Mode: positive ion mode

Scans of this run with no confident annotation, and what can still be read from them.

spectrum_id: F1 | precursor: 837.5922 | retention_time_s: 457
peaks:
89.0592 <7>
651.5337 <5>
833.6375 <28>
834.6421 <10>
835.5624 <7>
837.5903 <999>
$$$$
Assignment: Best ion formula, uncertain: C42H86NaO14+. Another ion of the same compound would help confirm this.

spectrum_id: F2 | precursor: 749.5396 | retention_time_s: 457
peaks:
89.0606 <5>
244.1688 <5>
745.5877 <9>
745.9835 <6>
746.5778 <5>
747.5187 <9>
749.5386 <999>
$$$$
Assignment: Best ion formula, uncertain: C38H78NaO12+. Another ion of the same compound would help confirm this.

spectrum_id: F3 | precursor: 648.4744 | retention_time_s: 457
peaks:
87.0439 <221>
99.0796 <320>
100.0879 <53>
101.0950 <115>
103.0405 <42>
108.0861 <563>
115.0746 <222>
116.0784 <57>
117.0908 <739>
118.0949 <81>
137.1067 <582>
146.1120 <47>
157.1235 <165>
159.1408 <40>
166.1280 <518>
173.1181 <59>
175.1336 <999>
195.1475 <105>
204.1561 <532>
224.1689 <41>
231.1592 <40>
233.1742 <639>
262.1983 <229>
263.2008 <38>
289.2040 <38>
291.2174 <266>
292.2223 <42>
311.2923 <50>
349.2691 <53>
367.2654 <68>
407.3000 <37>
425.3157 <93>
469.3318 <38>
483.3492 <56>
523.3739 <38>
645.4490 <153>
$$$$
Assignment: By mass alone: 173.1181 C9H17O3+, 87.0439 C4H7O2+.

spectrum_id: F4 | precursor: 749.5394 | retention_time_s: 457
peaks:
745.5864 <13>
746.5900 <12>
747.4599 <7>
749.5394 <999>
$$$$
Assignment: Best ion formula, uncertain: C38H78NaO12+. Another ion of the same compound would help confirm this.

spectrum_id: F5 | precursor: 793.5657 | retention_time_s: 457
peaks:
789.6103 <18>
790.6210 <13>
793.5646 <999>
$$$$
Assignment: Best ion formula, uncertain: C40H82NaO13+. Another ion of the same compound would help confirm this.

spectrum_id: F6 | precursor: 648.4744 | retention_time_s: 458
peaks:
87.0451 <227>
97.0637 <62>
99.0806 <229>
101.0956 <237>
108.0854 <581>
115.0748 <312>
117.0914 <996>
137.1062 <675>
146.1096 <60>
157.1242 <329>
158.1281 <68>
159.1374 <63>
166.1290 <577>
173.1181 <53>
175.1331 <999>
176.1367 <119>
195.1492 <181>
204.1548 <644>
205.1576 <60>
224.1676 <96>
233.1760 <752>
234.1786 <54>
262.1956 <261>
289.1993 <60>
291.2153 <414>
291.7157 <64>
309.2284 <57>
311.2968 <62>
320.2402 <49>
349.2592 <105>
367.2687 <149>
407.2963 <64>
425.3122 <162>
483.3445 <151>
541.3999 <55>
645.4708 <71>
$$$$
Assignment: By mass alone: 173.1181 C9H17O3+, 117.0914 C6H13O2+, 99.0806 C6H11O+.

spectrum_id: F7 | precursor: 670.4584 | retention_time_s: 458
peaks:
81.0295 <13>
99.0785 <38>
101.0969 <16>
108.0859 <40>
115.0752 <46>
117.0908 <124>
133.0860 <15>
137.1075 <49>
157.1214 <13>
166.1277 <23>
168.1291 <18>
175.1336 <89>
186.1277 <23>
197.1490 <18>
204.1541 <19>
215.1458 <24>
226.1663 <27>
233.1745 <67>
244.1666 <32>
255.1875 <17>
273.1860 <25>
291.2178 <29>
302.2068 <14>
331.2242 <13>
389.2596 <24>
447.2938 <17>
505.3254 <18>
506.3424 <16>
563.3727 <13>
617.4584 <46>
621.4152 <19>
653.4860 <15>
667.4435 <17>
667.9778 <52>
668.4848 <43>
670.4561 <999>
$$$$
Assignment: By mass alone: 137.1075 C8H13N2+, 133.0860 C6H13O3+, 101.0969 C6H13O+.

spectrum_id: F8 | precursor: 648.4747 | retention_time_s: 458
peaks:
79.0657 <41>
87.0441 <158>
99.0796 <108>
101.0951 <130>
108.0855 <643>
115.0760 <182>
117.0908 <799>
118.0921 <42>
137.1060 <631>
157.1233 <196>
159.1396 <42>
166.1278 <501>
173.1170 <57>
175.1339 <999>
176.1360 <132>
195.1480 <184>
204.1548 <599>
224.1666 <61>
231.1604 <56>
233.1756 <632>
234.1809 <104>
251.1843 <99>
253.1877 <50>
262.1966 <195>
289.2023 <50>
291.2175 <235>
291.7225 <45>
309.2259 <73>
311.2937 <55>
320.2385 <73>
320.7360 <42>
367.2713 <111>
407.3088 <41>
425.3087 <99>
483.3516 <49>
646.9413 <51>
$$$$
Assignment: By mass alone: 115.0760 C6H11O2+, 87.0441 C4H7O2+.

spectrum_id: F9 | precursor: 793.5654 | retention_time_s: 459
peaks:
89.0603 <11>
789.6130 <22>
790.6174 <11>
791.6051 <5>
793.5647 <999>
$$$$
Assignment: Best ion formula, uncertain: C40H82NaO13+. Another ion of the same compound would help confirm this.

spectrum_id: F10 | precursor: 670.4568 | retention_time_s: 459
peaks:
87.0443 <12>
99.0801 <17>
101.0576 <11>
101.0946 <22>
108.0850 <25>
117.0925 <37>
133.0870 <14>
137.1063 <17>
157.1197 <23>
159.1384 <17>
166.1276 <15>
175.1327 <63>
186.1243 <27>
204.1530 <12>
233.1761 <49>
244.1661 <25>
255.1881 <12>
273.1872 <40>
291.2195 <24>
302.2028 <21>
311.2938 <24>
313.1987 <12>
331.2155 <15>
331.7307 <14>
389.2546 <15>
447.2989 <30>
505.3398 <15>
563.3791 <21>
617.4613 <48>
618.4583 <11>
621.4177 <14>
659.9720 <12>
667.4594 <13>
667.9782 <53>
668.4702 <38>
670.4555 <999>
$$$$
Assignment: By mass alone: 159.1384 C9H19O2+, 87.0443 C4H7O2+.

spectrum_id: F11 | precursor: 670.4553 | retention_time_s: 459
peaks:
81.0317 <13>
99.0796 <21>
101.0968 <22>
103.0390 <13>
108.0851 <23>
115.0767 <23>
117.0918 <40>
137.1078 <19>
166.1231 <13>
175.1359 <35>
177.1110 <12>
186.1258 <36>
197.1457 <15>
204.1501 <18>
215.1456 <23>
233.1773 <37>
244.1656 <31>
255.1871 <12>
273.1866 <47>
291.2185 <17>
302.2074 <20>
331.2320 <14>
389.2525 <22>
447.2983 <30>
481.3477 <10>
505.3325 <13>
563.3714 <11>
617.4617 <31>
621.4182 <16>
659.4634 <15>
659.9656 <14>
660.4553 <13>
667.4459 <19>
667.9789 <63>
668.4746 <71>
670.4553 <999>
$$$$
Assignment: By mass alone: 166.1231 C10H16NO+, 137.1078 C8H13N2+, 117.0918 C6H13O2+, 103.0390 C4H7O3+, 101.0968 C6H13O+.

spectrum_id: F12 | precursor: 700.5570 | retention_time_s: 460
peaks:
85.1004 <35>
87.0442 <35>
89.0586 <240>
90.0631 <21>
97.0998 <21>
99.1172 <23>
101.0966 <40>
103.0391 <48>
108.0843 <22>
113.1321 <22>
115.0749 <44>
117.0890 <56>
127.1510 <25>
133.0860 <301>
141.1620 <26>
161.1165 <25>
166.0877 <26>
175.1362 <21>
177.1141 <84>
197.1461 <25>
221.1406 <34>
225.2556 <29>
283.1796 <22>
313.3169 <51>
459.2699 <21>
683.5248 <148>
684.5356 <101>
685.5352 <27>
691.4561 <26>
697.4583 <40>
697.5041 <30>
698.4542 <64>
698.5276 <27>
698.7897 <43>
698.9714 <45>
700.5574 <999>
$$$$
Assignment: Best ion formula, uncertain: C36H78NO11+. A better scan would help confirm this.

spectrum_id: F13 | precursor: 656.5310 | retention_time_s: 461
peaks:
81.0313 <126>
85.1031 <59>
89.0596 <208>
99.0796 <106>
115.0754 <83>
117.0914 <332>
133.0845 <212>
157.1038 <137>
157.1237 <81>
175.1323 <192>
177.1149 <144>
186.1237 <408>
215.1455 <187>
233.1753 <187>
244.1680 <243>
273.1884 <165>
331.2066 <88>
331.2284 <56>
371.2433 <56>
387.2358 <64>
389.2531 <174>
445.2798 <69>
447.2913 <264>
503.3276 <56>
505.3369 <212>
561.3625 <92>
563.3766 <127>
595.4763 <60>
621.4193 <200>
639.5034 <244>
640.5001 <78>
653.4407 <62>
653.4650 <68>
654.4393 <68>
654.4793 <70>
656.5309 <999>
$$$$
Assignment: The ion is C34H74NO10+. A better scan would help confirm this.

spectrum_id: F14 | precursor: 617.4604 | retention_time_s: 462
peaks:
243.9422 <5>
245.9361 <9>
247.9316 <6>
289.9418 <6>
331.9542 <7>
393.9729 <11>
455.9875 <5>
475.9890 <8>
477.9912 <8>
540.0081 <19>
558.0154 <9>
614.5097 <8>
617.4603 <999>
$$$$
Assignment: The ion is C32H66NaO9+. Another ion of the same compound would help confirm this.

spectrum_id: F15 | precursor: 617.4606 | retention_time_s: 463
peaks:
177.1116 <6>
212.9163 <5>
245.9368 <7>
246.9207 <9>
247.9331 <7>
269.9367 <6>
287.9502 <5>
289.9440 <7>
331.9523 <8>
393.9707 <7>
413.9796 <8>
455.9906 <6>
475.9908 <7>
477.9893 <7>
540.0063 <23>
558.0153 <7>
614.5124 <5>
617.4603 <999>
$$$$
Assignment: The ion is C32H66NaO9+. Another ion of the same compound would help confirm this.

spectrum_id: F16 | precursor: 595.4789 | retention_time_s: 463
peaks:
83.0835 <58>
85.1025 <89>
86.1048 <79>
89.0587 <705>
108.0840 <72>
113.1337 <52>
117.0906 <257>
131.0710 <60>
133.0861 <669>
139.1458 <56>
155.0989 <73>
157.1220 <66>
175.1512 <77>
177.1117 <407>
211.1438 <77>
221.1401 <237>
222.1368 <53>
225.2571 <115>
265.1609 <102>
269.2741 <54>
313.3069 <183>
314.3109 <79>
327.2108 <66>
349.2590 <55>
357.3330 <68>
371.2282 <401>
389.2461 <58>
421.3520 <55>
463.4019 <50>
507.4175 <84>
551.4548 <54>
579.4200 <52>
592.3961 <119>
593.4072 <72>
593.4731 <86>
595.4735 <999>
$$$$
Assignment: By mass alone: 133.0861 C6H13O3+, 131.0710 C6H11O3+.
